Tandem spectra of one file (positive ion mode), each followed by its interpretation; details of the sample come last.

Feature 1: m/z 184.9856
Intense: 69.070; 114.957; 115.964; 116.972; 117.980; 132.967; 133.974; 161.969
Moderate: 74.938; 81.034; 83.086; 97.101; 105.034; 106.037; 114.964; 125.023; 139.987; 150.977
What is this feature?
Likely inorganic or metal-containing ion. A better scan would help confirm this. Retention time: 360 s.

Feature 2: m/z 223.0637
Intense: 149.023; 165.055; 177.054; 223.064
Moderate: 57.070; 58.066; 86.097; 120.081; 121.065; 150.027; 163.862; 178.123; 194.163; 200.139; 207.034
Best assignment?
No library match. Formula: undetermined. Fragments with one fitting formula: 121.065 C8H9O+, 120.081 C8H10N+, 58.066 C3H8N+, 57.070 C4H9+. Retention time: 277 s.

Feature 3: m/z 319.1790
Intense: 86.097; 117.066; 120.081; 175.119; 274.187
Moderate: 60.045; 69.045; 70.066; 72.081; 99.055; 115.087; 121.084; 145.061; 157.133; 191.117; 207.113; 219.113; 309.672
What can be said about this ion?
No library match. Formula: undetermined. Fragments with one fitting formula: 145.061 C5H9N2O3+, 120.081 C8H10N+, 117.066 C4H9N2O2+, 115.087 C5H11N2O+, 99.055 C4H7N2O+, 86.097 C5H12N+, 72.081 C4H10N+, 70.066 C4H8N+, 69.045 C3H5N2+, 60.045 C2H6NO+. Possible markers: 120.081 (phenylalanine immonium), 86.097 (leucine or isoleucine immonium). Retention time: 461 s.

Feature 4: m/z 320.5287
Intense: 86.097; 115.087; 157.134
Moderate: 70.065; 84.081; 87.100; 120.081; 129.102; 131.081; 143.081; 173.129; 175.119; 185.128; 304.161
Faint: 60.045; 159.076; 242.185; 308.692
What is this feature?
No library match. Formula: undetermined. Fragments with one fitting formula: 120.081 C8H10N+, 115.087 C5H11N2O+, 86.097 C5H12N+, 84.081 C5H10N+, 70.065 C4H8N+. Possible markers: 86.097 (leucine or isoleucine immonium). Retention time: 461 s.

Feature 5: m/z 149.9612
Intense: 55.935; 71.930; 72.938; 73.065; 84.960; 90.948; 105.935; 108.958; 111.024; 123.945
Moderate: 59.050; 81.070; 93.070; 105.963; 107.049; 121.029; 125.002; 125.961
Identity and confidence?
Likely inorganic or metal-containing ion. Retention time: 439 s.

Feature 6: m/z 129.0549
Intense: 55.055 [C4H7+ (loss of C2H2O3)]; 55.935; 59.050 [C3H7O+ (loss of C3H2O2)]; 69.070; 83.050 [C5H7O+ (loss of CH2O2)]; 101.060 [C5H9O2+ (loss of CO)]
Moderate: 57.071 [C4H9+ (loss of C2O3)]; 71.086; 73.065 [C4H9O+ (loss of C2O2)]; 83.086; 88.969; 111.044 [C6H7O2+ (loss of H2O)]; 111.117; 115.015; 129.055 [C6H9O3+ precursor]
Faint: 56.058; 111.081; 113.019
Annotation?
C6H9O3+; most likely C6H8O3 as [M+H]+. No structure assigned. Likely class: Lactones. Retention time: 474 s.
Possible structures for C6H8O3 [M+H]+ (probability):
Oxepane-2,7-dione, O=C1CCCCC(=O)O1 (0.14)
none of these (0.86)

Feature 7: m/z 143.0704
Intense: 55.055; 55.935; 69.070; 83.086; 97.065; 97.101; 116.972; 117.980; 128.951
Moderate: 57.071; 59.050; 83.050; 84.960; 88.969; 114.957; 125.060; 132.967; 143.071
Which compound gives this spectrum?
C7H11O3+; most likely C7H10O3 as [M+H]+. No structure assigned. Some main peaks are unassigned, so the spectrum may be mixed. Retention time: 317 s.

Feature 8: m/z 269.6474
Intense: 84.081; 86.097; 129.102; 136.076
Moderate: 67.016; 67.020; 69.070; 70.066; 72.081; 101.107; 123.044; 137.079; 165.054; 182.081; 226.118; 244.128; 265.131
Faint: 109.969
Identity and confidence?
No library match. Formula: undetermined. Fragments with one fitting formula: 69.070 C5H9+. Retention time: 410 s.

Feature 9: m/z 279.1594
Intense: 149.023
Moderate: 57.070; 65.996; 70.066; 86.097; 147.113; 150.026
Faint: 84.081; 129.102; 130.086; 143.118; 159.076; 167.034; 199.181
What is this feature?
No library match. Formula: undetermined. Fragments with one fitting formula: 147.113 C6H15N2O2+, 86.097 C5H12N+, 70.066 C4H8N+, 57.070 C4H9+. Retention time: 405 s.

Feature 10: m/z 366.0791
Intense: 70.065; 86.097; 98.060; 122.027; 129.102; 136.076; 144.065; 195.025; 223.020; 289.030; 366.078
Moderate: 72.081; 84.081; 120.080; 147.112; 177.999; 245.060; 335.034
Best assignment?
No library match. Tentative formulas, best first: C12H20N3O6S2+ (84% of fragment height). Fragments with one fitting formula: 144.065 C6H10NO3+, 136.076 C8H10NO+, 120.080 C8H10N+, 98.060 C5H8NO+, 86.097 C5H12N+, 84.081 C5H10N+, 72.081 C4H10N+, 70.065 C4H8N+. Possible markers: 136.076 (tyrosine immonium), 86.097 (leucine or isoleucine immonium), 84.081 (lysine or pipecolate immonium). Retention time: 449 s.

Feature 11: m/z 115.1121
Intense: 55.055 [C4H7+ (loss of C3H8O)]; 59.050 [C3H7O+ (loss of C4H8)]; 64.955; 69.070 [C5H9+ (loss of C2H6O)]
Moderate: 51.053; 61.050; 64.951; 69.067; 71.086 [C5H11+ (loss of C2H4O)]; 73.065 [C4H9O+ (loss of C3H6)]; 91.052; 97.065; 97.102 [C7H13+ (loss of H2O)]
Identity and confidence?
Best ion formula, uncertain: C7H15O+. Retention time: 423 s.
Possible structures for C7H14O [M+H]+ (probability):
heptan-2-one, CCCCCC(C)=O (0.22)
Heptanal, CCCCCCC=O (0.09)
5-Methyl-2-hexanone, CC(=O)CCC(C)C (0.07)
none of these (0.62)

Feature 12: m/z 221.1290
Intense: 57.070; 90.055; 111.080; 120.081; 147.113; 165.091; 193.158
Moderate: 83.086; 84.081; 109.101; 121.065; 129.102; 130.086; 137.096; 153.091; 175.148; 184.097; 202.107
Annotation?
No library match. Tentative formulas, best first: C12H17N2O2+ (82% of fragment height). Fragments with one fitting formula: 129.102 C6H13N2O+, 121.065 C8H9O+, 120.081 C8H10N+, 111.080 C7H11O+, 109.101 C8H13+, 90.055 C3H8NO2+, 84.081 C5H10N+, 83.086 C6H11+, 57.070 C4H9+. Possible markers: 120.081 (phenylalanine immonium). Retention time: 413 s.

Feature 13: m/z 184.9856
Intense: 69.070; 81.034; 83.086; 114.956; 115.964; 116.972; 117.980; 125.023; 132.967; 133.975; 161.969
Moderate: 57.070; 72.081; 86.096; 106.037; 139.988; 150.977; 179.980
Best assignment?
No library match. Formula: undetermined. Retention time: 314 s.

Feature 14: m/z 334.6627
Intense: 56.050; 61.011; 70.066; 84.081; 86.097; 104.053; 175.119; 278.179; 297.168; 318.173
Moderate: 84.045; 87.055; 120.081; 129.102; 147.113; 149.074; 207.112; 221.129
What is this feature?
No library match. Formula: undetermined. Fragments with one fitting formula: 120.081 C8H10N+, 87.055 C3H7N2O+, 86.097 C5H12N+, 84.081 C5H10N+, 84.045 C4H6NO+, 70.066 C4H8N+, 56.050 C3H6N+. Possible markers: 86.097 (leucine or isoleucine immonium), 84.081 (lysine or pipecolate immonium), 70.066 (proline immonium). Retention time: 420 s.

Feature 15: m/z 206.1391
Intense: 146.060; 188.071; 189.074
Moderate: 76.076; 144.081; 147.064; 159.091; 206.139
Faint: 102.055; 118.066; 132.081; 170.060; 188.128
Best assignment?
Composition C9H20NO4+; not identified further. Some main peaks are unassigned, so the spectrum may be mixed. Retention time: 412 s.

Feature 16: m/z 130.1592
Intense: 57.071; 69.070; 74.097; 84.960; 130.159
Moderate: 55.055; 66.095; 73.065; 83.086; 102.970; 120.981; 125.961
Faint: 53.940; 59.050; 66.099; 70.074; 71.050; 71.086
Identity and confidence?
Composition C8H20N+; not identified further. Retention time: 339 s.

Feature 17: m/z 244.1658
Intense: 84.081 [C5H10N+ (loss of C6H12N2O3)]; 86.097 [C5H12N+ (loss of C6H10N2O3)]; 147.113 [C6H15N2O2+ (loss of C5H7NO)]
Moderate: 66.912; 87.100; 129.102 [C6H13N2O+ (loss of C5H9NO2)]; 130.086 [C6H12NO2+ (loss of C5H10N2O)]; 183.113 [C9H15N2O2+ (loss of C2H7NO)]; 187.924; 200.140 [C9H18N3O2+ (loss of C2H4O)]
Faint: 67.972; 122.047
Identity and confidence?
Best ion formula, uncertain: C11H22N3O3+. Retention time: 397 s.

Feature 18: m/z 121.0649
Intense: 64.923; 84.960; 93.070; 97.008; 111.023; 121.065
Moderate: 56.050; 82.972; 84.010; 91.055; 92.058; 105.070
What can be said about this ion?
Best ion formula, uncertain: C8H9O+. Possibly formed in the source. Some main peaks are unassigned, so the spectrum may be mixed. Retention time: 325 s.

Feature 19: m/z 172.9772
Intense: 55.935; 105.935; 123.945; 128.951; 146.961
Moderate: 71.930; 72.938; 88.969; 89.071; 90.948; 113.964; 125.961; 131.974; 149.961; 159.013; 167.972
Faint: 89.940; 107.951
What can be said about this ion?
Likely inorganic or metal-containing ion. Retention time: 443 s.

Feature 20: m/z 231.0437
Intense: 86.097; 87.014; 126.996 [C4H3N2OS+ (loss of C4H8O3)]; 185.038 [C7H9N2O2S+ (loss of CH2O2)]; 202.017 [C7H8NO4S+ (loss of CH3N)]; 231.043 [C8H11N2O4S+ precursor]
Moderate: 74.006 [C2H4NS+ (loss of C6H7NO4)]; 104.017 [C3H6NOS+ (loss of C5H5NO3)]; 129.103; 132.011 [C4H6NO2S+ (loss of C4H5NO2)]; 145.182; 147.113; 160.100; 172.007 [C6H6NO3S+ (loss of C2H5NO)]; 173.038 [C6H9N2O2S+ (loss of C2H2O2)]; 174.023 [C6H8NO3S+ (loss of C2H3NO)]; 184.006 [C7H6NO3S+ (loss of CH5NO)]; 191.927
What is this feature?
Best ion formula, uncertain: C8H11N2O4S+. Retention time: 441 s.
Possible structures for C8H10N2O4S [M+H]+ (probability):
NC1C(=O)N2C(C(=O)O)=C(CO)CSC12 (0.16)
none of these (0.84)

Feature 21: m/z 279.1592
Intense: 149.023 [C8H5O3+ (loss of C8H18O)]
Moderate: 57.071 [C4H9+]; 72.081; 84.081; 86.097; 116.071; 147.113; 150.027; 197.128
Faint: 75.948; 84.045; 106.902; 129.102; 130.086; 136.076; 143.118; 167.034; 205.085
Which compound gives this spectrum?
Tentatively Dibutyl phthalate, CCCCOC(=O)c1ccccc1C(=O)OCCCC or a related isomer (C16H22O4, [M+H]+). Likely class: Benzene and substituted derivatives. Retention time: 329 s.
Possible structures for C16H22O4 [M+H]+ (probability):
Dibutyl phthalate, CCCCOC(=O)c1ccccc1C(=O)OCCCC (0.55)
Diisobutyl phthalate, CC(C)COC(=O)c1ccccc1C(=O)OCC(C)C (0.09)
none of these (0.36)

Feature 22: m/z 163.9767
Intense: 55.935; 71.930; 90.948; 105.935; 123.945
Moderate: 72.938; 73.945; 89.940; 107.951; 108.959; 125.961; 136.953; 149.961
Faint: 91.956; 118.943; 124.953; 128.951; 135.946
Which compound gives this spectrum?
Likely inorganic or metal-containing ion. Retention time: 414 s.

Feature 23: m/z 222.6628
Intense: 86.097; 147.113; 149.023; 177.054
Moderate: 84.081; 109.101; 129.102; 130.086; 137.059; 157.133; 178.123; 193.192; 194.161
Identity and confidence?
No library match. Formula: undetermined. Retention time: 325 s.

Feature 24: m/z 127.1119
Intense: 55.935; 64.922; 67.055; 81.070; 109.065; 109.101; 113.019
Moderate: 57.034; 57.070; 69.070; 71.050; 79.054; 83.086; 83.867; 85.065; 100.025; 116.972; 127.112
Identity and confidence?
C8H15O+; most likely C8H14O as [M+H]+. No structure assigned. Some main peaks are unassigned, so the spectrum may be mixed. Retention time: 453 s.

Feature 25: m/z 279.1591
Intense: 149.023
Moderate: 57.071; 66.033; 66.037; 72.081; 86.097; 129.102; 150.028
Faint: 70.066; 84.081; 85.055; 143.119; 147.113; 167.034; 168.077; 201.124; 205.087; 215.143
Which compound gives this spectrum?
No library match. Formula: undetermined. Fragments with one fitting formula: 129.102 C6H13N2O+, 86.097 C5H12N+, 72.081 C4H10N+, 57.071 C4H9+. Retention time: 430 s.

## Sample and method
Organism: Pavona decussata
Mass spectrometer: ThermoTM Q-ExactiveTM mass spectrometer
Preparation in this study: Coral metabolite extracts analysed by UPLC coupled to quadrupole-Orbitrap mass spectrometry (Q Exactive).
Material: coral
Title: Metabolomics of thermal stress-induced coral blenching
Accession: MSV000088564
